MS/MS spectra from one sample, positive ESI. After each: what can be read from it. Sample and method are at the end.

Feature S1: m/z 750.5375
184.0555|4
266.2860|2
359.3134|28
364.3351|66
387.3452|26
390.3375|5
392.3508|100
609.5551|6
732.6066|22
Composition C43H77NO7P+; not identified further. Likely class: Glycerophospholipids. This scan alone may not settle the call. tR 56.8 min.
Peaks:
392.3508 C25H46NO2+
387.3452 C23H47O4+
359.3134 C21H43O4+

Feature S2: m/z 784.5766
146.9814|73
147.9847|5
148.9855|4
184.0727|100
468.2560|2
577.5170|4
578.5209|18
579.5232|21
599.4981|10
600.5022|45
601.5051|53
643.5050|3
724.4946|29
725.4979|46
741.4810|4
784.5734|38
Probably PC 36:3, C44H82NO8P, as [M+H]+. This scan alone may not settle the call. tR 56.0 min.
Peaks:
784.5734 C44H83NO8P+ precursor
601.5051 C38H67NO4+•
577.5170 C37H69O4+
184.0727 C5H15NO4P+

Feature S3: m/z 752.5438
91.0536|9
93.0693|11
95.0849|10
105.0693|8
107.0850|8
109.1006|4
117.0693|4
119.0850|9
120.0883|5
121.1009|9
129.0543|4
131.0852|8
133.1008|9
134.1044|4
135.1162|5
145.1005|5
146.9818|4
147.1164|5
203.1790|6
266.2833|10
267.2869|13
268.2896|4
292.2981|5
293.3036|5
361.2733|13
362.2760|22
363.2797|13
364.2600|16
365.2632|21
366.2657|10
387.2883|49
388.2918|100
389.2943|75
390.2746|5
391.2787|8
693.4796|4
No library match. Formula: undetermined. Small ions: 145.1005 C11H13+, 133.1008 C10H13+, 131.0852 C10H11+, 121.1009 C9H13+, 119.0850 C9H11+, 107.0850 C8H11+, 105.0693 C8H9+, 95.0849 C7H11+, 93.0693 C7H9+, 91.0536 C7H7+. tR 55.7 min.

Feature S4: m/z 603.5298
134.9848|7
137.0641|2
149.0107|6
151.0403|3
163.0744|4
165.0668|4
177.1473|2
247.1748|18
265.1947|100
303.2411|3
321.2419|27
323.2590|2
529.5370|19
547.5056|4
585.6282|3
C39H71O4+; most likely C39H72O5 as [M+H-H2O]+. No structure assigned. Likely class: Glycerolipids. This scan alone may not settle the call. tR 56.5 min.
Peaks:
321.2419 C20H33O3+
265.1947 C20H25+

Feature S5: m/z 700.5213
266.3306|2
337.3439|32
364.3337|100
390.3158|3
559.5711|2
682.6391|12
Composition C39H75NO7P+; not identified further. Likely class: Glycerophospholipids. This scan alone may not settle the call. tR 55.7 min.
Peaks:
337.3439 C23H45O+

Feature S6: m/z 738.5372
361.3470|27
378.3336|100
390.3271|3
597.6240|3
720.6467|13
Composition C42H77NO7P+; not identified further. This scan alone may not settle the call. tR 56.5 min.

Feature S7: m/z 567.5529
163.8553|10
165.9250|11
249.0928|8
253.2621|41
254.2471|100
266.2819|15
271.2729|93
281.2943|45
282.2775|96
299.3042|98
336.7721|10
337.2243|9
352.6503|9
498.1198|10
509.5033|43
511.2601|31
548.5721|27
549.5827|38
Likely inorganic or metal-containing ion. This scan alone may not settle the call. tR 54.4 min.

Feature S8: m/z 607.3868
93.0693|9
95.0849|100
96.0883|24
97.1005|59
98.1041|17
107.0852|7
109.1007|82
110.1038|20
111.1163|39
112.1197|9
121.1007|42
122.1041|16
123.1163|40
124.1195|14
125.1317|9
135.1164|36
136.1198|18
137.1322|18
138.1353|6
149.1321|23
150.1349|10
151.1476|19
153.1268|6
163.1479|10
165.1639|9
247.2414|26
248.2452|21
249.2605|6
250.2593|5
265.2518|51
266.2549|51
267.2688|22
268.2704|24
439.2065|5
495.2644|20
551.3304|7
C38H56O4P+; most likely C38H55O4P as [M+H]+. No structure assigned. This scan alone may not settle the call. tR 54.5 min.
Ranked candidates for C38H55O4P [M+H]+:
CC(C)(C)c1ccc(OP(=O)(Oc2ccc(C(C)(C)C)cc2C(C)(C)C)Oc2ccc(C(C)(C)C)cc2C(C)(C)C)cc1 (in silico): 11%
(2-tert-butylphenyl) bis(2,4-ditert-butylphenyl) phosphate, CC(C)(C)c1ccc(OP(=O)(Oc2ccccc2C(C)(C)C)Oc2ccc(C(C)(C)C)cc2C(C)(C)C)c(C(C)(C)C)c1: 3%
none of these: 86%
Peaks:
495.2644 C30H40O4P+
265.2518 C18H33O+
247.2414 C18H31+
165.1639 C12H21+
163.1479 C12H19+
153.1268 C10H17O+
151.1476 C11H19+
149.1321 C11H17+
137.1322 C10H17+
135.1164 C10H15+
125.1317 C9H17+
123.1163 C9H15+
121.1007 C9H13+
111.1163 C8H15+
109.1007 C8H13+
107.0852 C8H11+
97.1005 C7H13+
95.0849 C7H11+
93.0693 C7H9+

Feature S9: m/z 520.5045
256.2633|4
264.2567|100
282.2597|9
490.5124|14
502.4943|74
Composition C34H66NO2+; not identified further. This scan alone may not settle the call. Some main peaks are unassigned, so the spectrum may be mixed. tR 56.1 min.

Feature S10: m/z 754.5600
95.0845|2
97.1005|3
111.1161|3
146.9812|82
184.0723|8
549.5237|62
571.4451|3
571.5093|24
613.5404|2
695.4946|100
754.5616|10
Ion formula probably C43H79NO7P+. The selected precursor is its M+2 isotope peak. tR 56.2 min.

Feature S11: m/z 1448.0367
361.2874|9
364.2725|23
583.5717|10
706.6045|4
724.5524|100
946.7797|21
Ion formula probably C82H149N2O14P2+. Another ion of the same compound would help confirm this. Some main peaks are unassigned, so the spectrum may be mixed. tR 55.5 min.

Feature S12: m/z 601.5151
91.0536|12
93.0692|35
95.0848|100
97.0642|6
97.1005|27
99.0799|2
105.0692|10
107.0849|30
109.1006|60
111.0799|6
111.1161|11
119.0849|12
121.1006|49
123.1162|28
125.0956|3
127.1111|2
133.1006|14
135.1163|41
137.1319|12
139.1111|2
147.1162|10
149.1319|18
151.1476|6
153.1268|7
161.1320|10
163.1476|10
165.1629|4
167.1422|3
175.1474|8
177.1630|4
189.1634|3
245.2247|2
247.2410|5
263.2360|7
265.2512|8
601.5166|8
C39H69O4+; most likely C39H70O5 as [M+H-H2O]+. No structure assigned. tR 54.5 min.
Peaks:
601.5166 C39H69O4+ precursor
265.2512 C18H33O+
263.2360 C18H31O+
247.2410 C18H31+
175.1474 C13H19+
163.1476 C12H19+
161.1320 C12H17+
153.1268 C10H17O+
151.1476 C11H19+
149.1319 C11H17+
147.1162 C11H15+
137.1319 C10H17+
135.1163 C10H15+
133.1006 C10H13+
123.1162 C9H15+
121.1006 C9H13+
119.0849 C9H11+
111.1161 C8H15+
111.0799 C7H11O+
109.1006 C8H13+
107.0849 C8H11+
105.0692 C8H9+
97.1005 C7H13+
97.0642 C6H9O+
95.0848 C7H11+
93.0692 C7H9+
91.0536 C7H7+

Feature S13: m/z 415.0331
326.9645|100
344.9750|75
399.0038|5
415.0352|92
Likely inorganic or metal-containing ion. tR 55.7 min.

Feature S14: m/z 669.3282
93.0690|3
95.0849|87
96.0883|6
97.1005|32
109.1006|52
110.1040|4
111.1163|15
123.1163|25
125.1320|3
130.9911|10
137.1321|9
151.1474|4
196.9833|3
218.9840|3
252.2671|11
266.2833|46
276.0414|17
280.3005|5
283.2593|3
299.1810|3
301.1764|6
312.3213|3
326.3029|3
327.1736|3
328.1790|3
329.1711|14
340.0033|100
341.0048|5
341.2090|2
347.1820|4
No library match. Formula: undetermined. Small ions: 137.1321 C10H17+, 123.1163 C9H15+, 111.1163 C8H15+, 109.1006 C8H13+, 97.1005 C7H13+, 95.0849 C7H11+. tR 56.6 min.

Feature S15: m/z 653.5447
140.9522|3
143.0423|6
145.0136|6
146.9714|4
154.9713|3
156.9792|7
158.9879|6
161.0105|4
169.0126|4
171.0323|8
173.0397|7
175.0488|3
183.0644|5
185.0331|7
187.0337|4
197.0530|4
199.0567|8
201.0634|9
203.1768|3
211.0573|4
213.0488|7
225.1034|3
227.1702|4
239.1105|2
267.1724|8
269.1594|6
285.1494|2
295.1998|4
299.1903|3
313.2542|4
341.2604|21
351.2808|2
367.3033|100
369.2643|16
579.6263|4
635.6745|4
Composition C43H73O4+; not identified further. This scan alone may not settle the call. Some main peaks are unassigned, so the spectrum may be mixed. tR 57.1 min.

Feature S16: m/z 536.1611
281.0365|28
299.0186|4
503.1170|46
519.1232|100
Likely siloxane background ion. This scan alone may not settle the call. tR 55.6 min.

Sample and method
Source: Homo sapiens
MS platform: LTQ Orbitrap Velos
Study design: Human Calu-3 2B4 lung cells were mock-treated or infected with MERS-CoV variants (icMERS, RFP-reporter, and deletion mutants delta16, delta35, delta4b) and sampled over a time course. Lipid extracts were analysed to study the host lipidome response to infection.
Sample: method: lipidomics, positive mode; material: Calu-3 2B4 cells; time: 7 hours; treatment: mock infection
Dataset: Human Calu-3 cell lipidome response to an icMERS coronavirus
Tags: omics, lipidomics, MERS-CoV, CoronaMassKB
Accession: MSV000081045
